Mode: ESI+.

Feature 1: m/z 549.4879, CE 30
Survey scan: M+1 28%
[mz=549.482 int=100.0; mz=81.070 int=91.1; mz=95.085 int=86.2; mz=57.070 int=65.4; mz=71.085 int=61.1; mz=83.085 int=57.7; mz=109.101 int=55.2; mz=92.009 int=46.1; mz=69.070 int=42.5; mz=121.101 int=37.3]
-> Fragments with one fitting formula: 95.085 C7H11+, 81.070 C6H9+, 57.070 C4H9+. Eluted at 24.6 min.

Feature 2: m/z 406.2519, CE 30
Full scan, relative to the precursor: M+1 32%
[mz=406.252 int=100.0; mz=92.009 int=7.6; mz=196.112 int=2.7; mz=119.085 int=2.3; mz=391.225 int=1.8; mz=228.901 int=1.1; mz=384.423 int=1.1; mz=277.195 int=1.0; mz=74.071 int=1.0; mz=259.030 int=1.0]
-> Composition C30H32N+; not identified further. A better scan would help confirm this. Eluted at 24.9 min.

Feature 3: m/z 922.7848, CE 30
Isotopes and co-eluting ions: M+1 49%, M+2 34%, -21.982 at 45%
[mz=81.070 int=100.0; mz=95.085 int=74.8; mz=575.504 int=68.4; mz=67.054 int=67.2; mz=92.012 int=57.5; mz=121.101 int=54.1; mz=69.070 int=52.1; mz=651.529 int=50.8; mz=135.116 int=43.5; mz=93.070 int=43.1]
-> Ion formula probably C59H104NO6+. Estimated probability 0.75. Eluted at 24.6 min.

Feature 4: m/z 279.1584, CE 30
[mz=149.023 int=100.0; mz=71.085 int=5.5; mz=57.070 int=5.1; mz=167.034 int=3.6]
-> [M+H]+ of C16H22O4; best candidate, uncertain: MEHP, CCCCC(CC)COC(=O)c1ccccc1C(=O)O. Class: Benzene and substituted derivatives. Estimated probability 0.66. Eluted at 24.8 min.
Possible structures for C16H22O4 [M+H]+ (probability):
MEHP, CCCCC(CC)COC(=O)c1ccccc1C(=O)O, p=66%
Octyl hydrogen phthalate, CCCCCCCCOC(=O)c1ccccc1C(=O)O, p=4%
none of these, p=30%

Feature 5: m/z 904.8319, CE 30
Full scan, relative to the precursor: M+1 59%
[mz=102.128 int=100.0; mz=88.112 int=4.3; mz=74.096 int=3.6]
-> Ion formula probably C57H110NO6+. Estimated probability 0.86. Eluted at 24.9 min.

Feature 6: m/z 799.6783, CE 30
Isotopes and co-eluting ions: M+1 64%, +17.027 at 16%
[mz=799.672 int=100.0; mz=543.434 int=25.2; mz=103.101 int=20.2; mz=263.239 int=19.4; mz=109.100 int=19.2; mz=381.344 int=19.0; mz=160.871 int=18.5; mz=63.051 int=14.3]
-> Ion formula probably C49H92NaO6+. A better scan would help confirm this. Eluted at 24.7 min.

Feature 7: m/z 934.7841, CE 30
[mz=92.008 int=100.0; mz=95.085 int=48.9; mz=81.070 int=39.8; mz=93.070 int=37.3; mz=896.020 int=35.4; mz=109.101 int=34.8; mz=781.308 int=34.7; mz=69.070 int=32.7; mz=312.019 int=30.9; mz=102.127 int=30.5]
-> Composition C60H104NO6+; not identified further. Estimated probability 1.00. Eluted at 24.8 min.

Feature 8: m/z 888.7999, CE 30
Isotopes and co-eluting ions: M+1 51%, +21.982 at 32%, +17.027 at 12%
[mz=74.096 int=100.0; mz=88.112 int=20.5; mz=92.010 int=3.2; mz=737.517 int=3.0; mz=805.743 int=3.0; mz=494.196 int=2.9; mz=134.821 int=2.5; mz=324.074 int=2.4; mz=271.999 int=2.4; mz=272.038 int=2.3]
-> Ion formula probably C56H106NO6+. Estimated probability 0.78. Eluted at 24.7 min.

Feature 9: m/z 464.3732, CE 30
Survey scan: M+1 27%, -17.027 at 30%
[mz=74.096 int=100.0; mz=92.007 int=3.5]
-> Ion formula probably C28H50NO4+. Estimated probability 0.78. Eluted at 24.5 min.

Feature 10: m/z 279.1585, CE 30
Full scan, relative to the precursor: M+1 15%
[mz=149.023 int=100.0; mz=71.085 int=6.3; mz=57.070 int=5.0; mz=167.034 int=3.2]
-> [M+H]+ of C16H22O4; best candidate, uncertain: MEHP, CCCCC(CC)COC(=O)c1ccccc1C(=O)O. Class: Benzene and substituted derivatives. Estimated probability 0.66. Eluted at 24.6 min.
Possible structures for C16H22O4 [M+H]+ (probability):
MEHP, CCCCC(CC)COC(=O)c1ccccc1C(=O)O, p=66%
Octyl hydrogen phthalate, CCCCCCCCOC(=O)c1ccccc1C(=O)O, p=4%
none of these, p=30%

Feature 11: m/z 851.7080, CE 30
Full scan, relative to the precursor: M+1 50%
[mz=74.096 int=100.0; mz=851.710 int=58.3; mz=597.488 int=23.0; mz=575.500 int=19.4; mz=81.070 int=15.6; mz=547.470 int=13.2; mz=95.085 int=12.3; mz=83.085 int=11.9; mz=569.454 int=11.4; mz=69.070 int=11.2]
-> Fragment formulas: 597.488 C39H65O4+, 575.500 C35H68NaO4+, 95.085 C7H11+, 81.070 C6H9+. Ion formula probably C53H96NaO6+. Estimated probability 0.78. Eluted at 24.8 min.

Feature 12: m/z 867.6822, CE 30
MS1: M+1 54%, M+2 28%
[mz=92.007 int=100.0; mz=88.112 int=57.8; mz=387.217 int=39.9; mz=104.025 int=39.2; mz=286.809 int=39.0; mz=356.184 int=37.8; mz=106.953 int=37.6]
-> Composition C53H96KO6+; not identified further. This ion alone may not settle the call. Much of the strong signal is not assigned to this ion. Eluted at 24.7 min.

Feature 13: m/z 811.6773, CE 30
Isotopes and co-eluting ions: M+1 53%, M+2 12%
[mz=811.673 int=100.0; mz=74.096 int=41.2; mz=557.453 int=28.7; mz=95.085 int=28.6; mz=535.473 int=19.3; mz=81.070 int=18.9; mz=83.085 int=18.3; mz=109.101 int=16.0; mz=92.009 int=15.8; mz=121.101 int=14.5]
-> Assigned ions: 109.101 C8H13+, 95.085 C7H11+, 83.085 C6H11+, 81.070 C6H9+. Composition C50H92NaO6+; not identified further. Class: Glycerolipids. Estimated probability 0.98. Eluted at 24.6 min.

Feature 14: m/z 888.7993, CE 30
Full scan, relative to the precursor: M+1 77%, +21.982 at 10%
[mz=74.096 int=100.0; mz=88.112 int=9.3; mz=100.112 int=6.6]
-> Ion formula probably C56H106NO6+. Estimated probability 0.78. Eluted at 24.5 min.

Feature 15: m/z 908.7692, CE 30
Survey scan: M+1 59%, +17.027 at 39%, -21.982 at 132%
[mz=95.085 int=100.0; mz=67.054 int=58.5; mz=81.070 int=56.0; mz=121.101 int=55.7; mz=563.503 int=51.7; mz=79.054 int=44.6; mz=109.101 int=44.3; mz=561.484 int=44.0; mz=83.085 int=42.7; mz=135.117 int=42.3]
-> Ion formula probably C58H102NO6+. Estimated probability 0.83. Eluted at 24.6 min.

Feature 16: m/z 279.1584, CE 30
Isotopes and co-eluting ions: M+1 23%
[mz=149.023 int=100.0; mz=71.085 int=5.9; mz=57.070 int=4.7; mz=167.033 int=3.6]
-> [M+H]+ of C16H22O4; best candidate, uncertain: MEHP, CCCCC(CC)COC(=O)c1ccccc1C(=O)O. Estimated probability 0.67. Eluted at 24.9 min.
Possible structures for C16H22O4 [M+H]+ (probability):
MEHP, CCCCC(CC)COC(=O)c1ccccc1C(=O)O, p=67%
Octyl hydrogen phthalate, CCCCCCCCOC(=O)c1ccccc1C(=O)O, p=4%
none of these, p=29%

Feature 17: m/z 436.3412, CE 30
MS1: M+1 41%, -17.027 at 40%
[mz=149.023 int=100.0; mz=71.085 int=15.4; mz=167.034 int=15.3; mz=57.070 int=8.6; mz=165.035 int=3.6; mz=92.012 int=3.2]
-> C26H46NO4+; most likely C26H42O4 as [M+NH4]+. No structure assigned. Estimated probability 0.93. Eluted at 24.5 min.
Possible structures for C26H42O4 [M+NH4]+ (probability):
Dinonyl phthalate, CCCCCCCCCOC(=O)c1ccccc1C(=O)OCCCCCCCCC, p=11%
Octyl decyl phthalate, CCCCCCCCCCOC(=O)c1ccccc1C(=O)OCCCCCCCC, p=5%
1-O-heptyl 2-O-undecyl benzene-1,2-dicarboxylate, CCCCCCCCCCCOC(=O)c1ccccc1C(=O)OCCCCCCC, p=4%
bis(2-ethylheptyl) benzene-1,2-dicarboxylate, CCCCCC(CC)COC(=O)c1ccccc1C(=O)OCC(CC)CCCCC, p=3%
none of these, p=77%

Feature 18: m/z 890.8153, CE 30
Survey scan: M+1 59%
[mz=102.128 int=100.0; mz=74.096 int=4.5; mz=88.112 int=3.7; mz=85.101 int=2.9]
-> Ion formula probably C56H108NO6+. Class: Glycerolipids. Estimated probability 0.87. Eluted at 24.6 min.

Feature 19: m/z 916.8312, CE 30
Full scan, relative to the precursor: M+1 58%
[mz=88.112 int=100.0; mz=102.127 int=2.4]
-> Ion formula probably C58H110NO6+. Estimated probability 0.83. Eluted at 24.9 min.

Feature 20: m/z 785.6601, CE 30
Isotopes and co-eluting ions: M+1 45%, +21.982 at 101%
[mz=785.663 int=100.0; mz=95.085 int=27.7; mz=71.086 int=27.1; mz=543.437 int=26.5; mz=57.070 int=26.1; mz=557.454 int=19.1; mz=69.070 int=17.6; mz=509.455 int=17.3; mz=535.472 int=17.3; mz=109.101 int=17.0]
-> Main product ions: 543.437 C33H60NaO4+, 95.085 C7H11+, 71.086 C5H11+. C48H90NaO6+; most likely C48H90O6 as [M+Na]+. No structure assigned. Estimated probability 0.97. Eluted at 24.4 min.

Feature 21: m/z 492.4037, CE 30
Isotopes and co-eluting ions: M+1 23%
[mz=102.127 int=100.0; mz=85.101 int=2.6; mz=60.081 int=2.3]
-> Ion formula probably C30H54NO4+. Estimated probability 0.81. Eluted at 24.6 min.

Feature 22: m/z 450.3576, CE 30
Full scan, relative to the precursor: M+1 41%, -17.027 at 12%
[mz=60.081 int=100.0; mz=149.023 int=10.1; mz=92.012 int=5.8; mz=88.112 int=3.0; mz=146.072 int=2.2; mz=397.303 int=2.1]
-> Composition C27H48NO4+; not identified further. A better scan would help confirm this. Estimated probability 0.92. Eluted at 24.6 min.

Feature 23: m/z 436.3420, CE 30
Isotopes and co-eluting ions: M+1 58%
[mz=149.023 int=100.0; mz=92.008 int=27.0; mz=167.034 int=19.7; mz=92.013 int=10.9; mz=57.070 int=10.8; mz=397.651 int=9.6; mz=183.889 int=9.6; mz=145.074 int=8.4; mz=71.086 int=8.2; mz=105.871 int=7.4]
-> C26H46NO4+; most likely C26H42O4 as [M+NH4]+. No structure assigned. Class: Benzene and substituted derivatives. Estimated probability 0.88. Eluted at 24.9 min.
Possible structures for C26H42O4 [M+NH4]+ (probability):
Dinonyl phthalate, CCCCCCCCCOC(=O)c1ccccc1C(=O)OCCCCCCCCC, p=11%
Octyl decyl phthalate, CCCCCCCCCCOC(=O)c1ccccc1C(=O)OCCCCCCCC, p=5%
1-O-heptyl 2-O-undecyl benzene-1,2-dicarboxylate, CCCCCCCCCCCOC(=O)c1ccccc1C(=O)OCCCCCCC, p=4%
bis(2-ethylheptyl) benzene-1,2-dicarboxylate, CCCCCC(CC)COC(=O)c1ccccc1C(=O)OCC(CC)CCCCC, p=3%
none of these, p=77%

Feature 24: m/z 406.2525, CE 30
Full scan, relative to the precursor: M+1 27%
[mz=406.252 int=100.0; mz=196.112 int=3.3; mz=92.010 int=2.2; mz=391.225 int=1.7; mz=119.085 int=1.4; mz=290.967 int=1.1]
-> Main product ions: 196.112 C14H14N+, 119.085 C9H11+. [M+H]+ of C30H31N; best candidate, uncertain: diAMS, CC(C)(c1ccccc1)c1ccc(Nc2ccc(C(C)(C)c3ccccc3)cc2)cc1. Eluted at 24.5 min.

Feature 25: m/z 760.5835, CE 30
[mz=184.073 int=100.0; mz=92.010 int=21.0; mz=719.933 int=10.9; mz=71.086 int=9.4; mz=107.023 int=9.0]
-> Main product ions: 184.073 C5H15NO4P+, 71.086 C5H11+. Probably PC 34:1, C42H82NO8P, as [M+H]+. Estimated probability 0.83. The spectrum may be mixed. Eluted at 24.6 min.

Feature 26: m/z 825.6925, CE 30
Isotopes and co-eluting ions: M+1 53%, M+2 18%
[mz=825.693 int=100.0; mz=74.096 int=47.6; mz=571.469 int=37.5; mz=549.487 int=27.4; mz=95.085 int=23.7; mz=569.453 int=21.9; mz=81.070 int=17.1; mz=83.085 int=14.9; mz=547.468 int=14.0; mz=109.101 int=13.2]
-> Assigned ions: 571.469 C35H64NaO4+, 569.453 C35H62NaO4+, 549.487 C35H65O4+, 95.085 C7H11+, 83.085 C6H11+, 81.070 C6H9+. Composition C51H94NaO6+; not identified further. Estimated probability 0.93. Eluted at 24.9 min.

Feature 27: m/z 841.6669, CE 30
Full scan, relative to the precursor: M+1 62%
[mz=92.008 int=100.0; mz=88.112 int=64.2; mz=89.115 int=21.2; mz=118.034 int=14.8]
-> Composition C51H94KO6+; not identified further. This ion alone may not settle the call. Much of the strong signal is not assigned to this ion. Eluted at 24.9 min.

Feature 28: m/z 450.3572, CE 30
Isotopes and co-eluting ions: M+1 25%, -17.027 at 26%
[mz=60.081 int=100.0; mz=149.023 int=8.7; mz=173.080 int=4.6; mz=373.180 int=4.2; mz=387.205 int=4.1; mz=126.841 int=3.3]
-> Ion formula probably C27H48NO4+. Estimated probability 0.67. Eluted at 24.7 min.

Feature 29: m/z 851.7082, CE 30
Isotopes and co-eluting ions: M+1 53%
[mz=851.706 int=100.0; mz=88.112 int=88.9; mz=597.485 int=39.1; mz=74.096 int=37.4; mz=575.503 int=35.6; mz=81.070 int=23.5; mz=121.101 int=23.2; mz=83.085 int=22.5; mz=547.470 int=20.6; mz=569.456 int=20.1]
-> Composition C53H96NaO6+; not identified further. Class: Glycerolipids. This ion alone may not settle the call. Estimated probability 0.98. Eluted at 24.7 min.

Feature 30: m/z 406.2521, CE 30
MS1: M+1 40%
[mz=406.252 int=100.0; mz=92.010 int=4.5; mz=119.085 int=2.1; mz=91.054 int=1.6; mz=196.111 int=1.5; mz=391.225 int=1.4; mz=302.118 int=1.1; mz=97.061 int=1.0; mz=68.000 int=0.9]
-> Composition C30H32N+; not identified further. A better scan would help confirm this. Eluted at 24.8 min.

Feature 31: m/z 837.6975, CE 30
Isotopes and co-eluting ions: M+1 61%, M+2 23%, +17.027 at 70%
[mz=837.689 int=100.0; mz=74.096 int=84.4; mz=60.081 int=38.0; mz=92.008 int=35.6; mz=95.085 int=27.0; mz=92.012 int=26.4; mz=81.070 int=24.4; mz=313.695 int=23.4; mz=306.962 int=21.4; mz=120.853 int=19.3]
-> Fragments with one fitting formula: 95.085 C7H11+, 74.096 C4H12N+, 60.081 C3H10N+. Eluted at 24.7 min.

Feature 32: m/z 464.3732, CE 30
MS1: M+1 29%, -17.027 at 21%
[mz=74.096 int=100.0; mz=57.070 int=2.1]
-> Ion formula probably C28H50NO4+. Estimated probability 0.78. Eluted at 24.9 min.

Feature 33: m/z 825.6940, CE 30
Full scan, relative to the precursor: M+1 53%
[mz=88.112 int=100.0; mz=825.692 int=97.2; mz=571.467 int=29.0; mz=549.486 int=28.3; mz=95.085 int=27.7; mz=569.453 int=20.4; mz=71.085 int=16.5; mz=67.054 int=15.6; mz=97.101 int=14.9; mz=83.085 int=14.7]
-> Composition C51H94NaO6+; not identified further. A better scan would help confirm this. Estimated probability 0.95. Eluted at 24.6 min.

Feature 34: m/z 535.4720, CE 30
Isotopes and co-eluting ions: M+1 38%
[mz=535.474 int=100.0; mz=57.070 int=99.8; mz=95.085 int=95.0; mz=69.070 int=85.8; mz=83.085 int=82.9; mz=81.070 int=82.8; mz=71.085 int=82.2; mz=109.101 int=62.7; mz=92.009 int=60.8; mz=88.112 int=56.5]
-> Fragments with one fitting formula: 95.085 C7H11+, 69.070 C5H9+, 57.070 C4H9+. Eluted at 24.6 min.

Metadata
Organism or sample type: Mus musculus
Mass spectrometer: Thermo Q Exactive Orbitrap
Sample: dose: 100 uM; genotype: wild type; time: 96 h; material: differentiated adipocytes (cultured cells); treatment: odd-chain fatty acid mix (FA 15:0, FA 17:0); strain: 3T3-L1
Title: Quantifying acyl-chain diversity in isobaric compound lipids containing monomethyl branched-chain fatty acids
